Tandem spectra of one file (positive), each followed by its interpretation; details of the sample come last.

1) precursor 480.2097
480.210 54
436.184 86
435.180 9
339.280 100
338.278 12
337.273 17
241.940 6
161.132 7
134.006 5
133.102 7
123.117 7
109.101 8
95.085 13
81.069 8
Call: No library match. No formula scored well. Small ions: 161.132 C12H17+, 109.101 C8H13+, 95.085 C7H11+, 81.069 C6H9+. Retention 883 s.

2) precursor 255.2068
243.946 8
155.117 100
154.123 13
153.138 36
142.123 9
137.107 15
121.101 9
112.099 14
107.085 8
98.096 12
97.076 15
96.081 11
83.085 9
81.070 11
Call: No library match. Tentative formulas, best first: C14H27N2O2+, score 0.85. Under C14H27N2O2+: assigned ions: 155.117 C8H15N2O+, 154.123 C9H16NO+, 153.138 C9H17N2+, 142.123 C8H16NO+, 137.107 C8H13N2+, 121.101 C9H13+, 107.085 C8H11+, 98.096 C6H12N+, 97.076 C5H9N2+, 96.081 C6H10N+, 83.085 C6H11+, 81.070 C6H9+. Retention 928 s.

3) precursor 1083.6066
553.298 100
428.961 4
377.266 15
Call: Tentative composition C54H92NaO20+. This ion alone may not settle the call. Much of the strong signal is not assigned to this ion. Retention 956 s.

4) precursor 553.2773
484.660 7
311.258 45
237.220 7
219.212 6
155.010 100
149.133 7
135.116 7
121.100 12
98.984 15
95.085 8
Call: Tentatively the lipid LPI 16:1 (C25H47O12P, [M+H-H2O]+). Confidence 0.65. Retention 1045 s.
Peak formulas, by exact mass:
- 95.085 = C7H11+
- 98.984 = H4O4P+
- 121.100 = C9H13+
- 135.116 = C10H15+
- 149.133 = C11H17+
- 155.010 = C3H8O5P+
- 237.220 = C16H29O+
- 311.258 = C19H35O3+

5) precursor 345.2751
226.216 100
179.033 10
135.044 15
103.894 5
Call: Tentative composition C18H37N2O4+. Confidence 0.64. Retention 744 s.
Peak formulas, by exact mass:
- 135.044 = C8H7O2+
- 226.216 = C14H28NO+
Possible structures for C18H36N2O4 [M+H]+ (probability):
- CCCCCCCCCCCC(=O)NCCN(CCO)CC(=O)O: 0.35
- something else: 0.65

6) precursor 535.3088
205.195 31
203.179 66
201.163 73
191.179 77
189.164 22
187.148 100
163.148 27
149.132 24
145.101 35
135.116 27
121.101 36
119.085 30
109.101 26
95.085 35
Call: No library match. Tentative formulas, best first: C30H47O6S+, score 0.52; C24H48NaO11+, score 0.14. The first would be C30H46O6S as [M+H]+. Under C30H47O6S+: assigned ions: 205.195 C15H25+, 203.179 C15H23+, 201.163 C15H21+, 191.179 C14H23+, 189.164 C14H21+, 187.148 C14H19+, 163.148 C12H19+, 149.132 C11H17+, 145.101 C11H13+, 135.116 C10H15+, 121.101 C9H13+, 119.085 C9H11+, 109.101 C8H13+, 95.085 C7H11+. Retention 902 s.

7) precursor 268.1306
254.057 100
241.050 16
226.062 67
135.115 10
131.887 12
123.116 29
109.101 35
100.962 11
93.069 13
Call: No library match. No formula scored well. Small ions: 123.116 C9H15+, 109.101 C8H13+, 93.069 C7H9+. Retention 987 s.

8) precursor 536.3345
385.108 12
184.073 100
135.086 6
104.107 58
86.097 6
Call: Tentatively the lipid LPC 18:2;O (C26H50NO8P, [M+H]+). Confidence 0.94. Retention 841 s.
Peak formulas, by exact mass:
- 86.097 = C5H12N+
- 104.107 = C5H14NO+
- 184.073 = C5H15NO4P+

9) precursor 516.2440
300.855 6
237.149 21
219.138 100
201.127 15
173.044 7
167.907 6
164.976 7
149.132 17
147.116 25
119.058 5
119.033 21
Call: Likely formula C24H34O11 ([M+NH4]+, ion C24H38NO11+). Confidence 0.90. Retention 756 s.
Peak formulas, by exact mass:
- 119.033 = C4H7O4+
- 147.116 = C11H15+
- 149.132 = C11H17+
- 173.044 = C7H9O5+
- 201.127 = C14H17O+
- 219.138 = C14H19O2+
- 237.149 = C14H21O3+

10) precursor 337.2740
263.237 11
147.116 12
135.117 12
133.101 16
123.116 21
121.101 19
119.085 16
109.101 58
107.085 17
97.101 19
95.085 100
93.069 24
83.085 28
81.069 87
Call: Likely formula C21H38O4 ([M+H-H2O]+, ion C21H37O3+). Confidence 0.88. Retention 939 s.
Peak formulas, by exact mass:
- 81.069 = C6H9+
- 83.085 = C6H11+
- 93.069 = C7H9+
- 95.085 = C7H11+
- 97.101 = C7H13+
- 107.085 = C8H11+
- 109.101 = C8H13+
- 119.085 = C9H11+
- 121.101 = C9H13+
- 123.116 = C9H15+
- 133.101 = C10H13+
- 135.117 = C10H15+
- 147.116 = C11H15+
- 263.237 = C18H31O+ loss of C3H6O2

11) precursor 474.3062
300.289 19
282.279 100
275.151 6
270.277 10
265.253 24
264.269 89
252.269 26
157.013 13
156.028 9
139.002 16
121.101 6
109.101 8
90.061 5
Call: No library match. No formula scored well. Small ions: 156.028 C6H6NO4+, 121.101 C9H13+, 109.101 C8H13+. Retention 913 s.

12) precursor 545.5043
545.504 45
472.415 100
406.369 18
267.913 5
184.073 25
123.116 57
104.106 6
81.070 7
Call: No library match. Tentative formulas, best first: C35H65N2O2+, score 0.84. The first would be C35H64N2O2 as [M+H]+. Under C35H65N2O2+: assigned ions: 472.415 C31H54NO2+, 123.116 C9H15+, 104.106 C5H14NO+, 81.070 C6H9+. Retention 920 s.

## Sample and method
Organism: Sorghum bicolor
MS platform: Orbitrap Fusion
Preparation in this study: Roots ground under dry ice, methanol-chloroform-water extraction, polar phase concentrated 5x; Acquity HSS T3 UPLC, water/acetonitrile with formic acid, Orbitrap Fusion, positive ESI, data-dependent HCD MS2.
Sample metadata: method: HSS T3 reversed-phase LC, positive ESI, Orbitrap Fusion; strain: accession PI56; material: root
Data set: Sorghum Root Metabolomics
